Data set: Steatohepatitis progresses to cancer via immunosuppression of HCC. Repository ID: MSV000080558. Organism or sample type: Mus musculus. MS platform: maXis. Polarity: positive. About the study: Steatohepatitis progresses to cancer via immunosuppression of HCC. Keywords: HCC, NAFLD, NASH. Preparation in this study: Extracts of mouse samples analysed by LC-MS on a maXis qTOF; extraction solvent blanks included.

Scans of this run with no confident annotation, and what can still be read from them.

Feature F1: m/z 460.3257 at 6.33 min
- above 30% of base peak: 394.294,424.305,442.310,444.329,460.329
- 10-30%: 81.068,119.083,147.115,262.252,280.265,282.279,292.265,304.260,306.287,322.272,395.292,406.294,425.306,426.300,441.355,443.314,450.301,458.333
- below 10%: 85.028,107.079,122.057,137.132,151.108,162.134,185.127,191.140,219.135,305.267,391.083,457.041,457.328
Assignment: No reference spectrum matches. Candidate ion formulas, none certain: C24H46NO7+ (73% of fragment height). Losses from the precursor: 2 H2O to 424.305, 3 H2O to 406.294, C6H12O6 to 280.265.

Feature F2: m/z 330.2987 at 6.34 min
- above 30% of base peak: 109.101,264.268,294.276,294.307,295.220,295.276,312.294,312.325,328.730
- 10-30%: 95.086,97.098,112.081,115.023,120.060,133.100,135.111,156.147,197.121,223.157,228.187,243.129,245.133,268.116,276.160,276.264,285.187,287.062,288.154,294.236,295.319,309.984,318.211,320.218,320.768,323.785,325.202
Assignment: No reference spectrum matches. Formula: undetermined. Losses from the precursor: 2 H2O to 294.276, 3 H2O to 276.264. Small ions: 109.101 C8H13+, 95.086 C7H11+.

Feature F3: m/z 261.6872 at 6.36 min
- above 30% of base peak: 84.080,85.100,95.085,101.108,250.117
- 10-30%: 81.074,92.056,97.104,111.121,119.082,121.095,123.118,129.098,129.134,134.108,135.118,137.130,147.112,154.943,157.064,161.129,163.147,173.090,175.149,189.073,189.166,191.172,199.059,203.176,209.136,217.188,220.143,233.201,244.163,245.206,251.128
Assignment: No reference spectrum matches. Formula: undetermined.
